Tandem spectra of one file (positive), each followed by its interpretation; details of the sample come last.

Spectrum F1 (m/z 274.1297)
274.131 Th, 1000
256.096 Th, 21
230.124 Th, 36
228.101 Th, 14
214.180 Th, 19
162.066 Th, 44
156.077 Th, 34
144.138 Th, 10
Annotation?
Small ions: 156.077 C6H10N3O2+, 144.138 C8H18NO+. Eluted at 821 s.

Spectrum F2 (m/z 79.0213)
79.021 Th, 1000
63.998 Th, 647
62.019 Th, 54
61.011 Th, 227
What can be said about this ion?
Precursor loses H2O to 61.011. Dimethyl sulfoxide, C[S+](C)[O-]; C2H6OS, [M+H]+. No standard was run. Estimated probability 0.90. Eluted at 822 s.
Candidates for C2H6OS [M+H]+, with the chance of each: Dimethyl sulfoxide, C[S+](C)[O-]: 90%; none of these: 10%

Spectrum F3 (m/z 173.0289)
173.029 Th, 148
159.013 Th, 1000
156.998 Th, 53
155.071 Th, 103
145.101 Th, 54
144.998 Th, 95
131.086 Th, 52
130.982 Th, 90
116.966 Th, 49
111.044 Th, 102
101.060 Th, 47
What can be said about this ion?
Small ions: 111.044 C6H7O2+. Eluted at 823 s.

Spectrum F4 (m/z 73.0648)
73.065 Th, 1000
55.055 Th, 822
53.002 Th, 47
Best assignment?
Precursor loses H2O to 55.055. Ion C4H9O+, likely [M+H]+ of C4H8O; structure open. Class: Organooxygen compounds. Estimated probability 0.95. Eluted at 823 s.
Candidates for C4H8O [M+H]+, with the chance of each: Butanone, CCC(C)=O: 47%; 2-methylpropanal, CC(C)C=O: 11%; none of these: 42%

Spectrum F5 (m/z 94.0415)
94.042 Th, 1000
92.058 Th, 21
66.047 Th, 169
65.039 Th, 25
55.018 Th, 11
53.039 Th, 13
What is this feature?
Precursor loses CO to 66.047. Small ions: 65.039 C5H5+, 55.018 C3H3O+, 53.039 C4H5+. Eluted at 825 s.

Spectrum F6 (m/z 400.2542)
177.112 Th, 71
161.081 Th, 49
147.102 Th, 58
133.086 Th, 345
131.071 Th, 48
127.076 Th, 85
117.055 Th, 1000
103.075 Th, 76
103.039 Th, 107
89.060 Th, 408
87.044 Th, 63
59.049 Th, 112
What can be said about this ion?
Ion C17H38NO9+, likely [M+NH4]+ of C17H34O9; structure open. Class: Carboxylic acids and derivatives. Estimated probability 0.84. Eluted at 825 s.
Candidates for C17H34O9 [M+NH4]+, with the chance of each: CCOCCOCCOCCOCCOCCOCCOCC(=O)OC: 50%; CCOC(=O)CCOCCOCCOCCOCCOCCOCCO: 14%; none of these: 36%

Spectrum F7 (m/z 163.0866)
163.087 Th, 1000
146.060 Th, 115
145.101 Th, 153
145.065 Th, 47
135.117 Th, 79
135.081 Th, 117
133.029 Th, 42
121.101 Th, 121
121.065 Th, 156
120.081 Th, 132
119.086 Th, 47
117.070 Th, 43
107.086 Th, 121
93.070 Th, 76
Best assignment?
Precursor loses NH3 to 146.060, HNCO to 120.081. Ion C9H11N2O+, likely [M+H]+ of C9H10N2O; structure open. Estimated probability 0.75. Eluted at 825 s.
Candidates for C9H10N2O [M+H]+, with the chance of each: Aminorex, NC1=NCC(c2ccccc2)O1: 34%; 1,2,4,5-tetrahydro-2,4-benzodiazepin-3-one, O=C1NCc2ccccc2CN1: 21%; none of these: 45%

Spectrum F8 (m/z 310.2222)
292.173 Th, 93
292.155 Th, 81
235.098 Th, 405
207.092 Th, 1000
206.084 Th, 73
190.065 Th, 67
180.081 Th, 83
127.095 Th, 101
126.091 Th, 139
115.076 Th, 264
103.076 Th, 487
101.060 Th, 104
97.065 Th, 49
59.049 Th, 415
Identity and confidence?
The ion is C14H32NO6+. This scan alone may not settle the call. Eluted at 826 s.

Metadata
MS platform: Q Exactive HF
Material: river surface water
Setting: river, Luxembourg monitoring
Method: LC-HRMS Q Exactive HF, positive mode
Extract: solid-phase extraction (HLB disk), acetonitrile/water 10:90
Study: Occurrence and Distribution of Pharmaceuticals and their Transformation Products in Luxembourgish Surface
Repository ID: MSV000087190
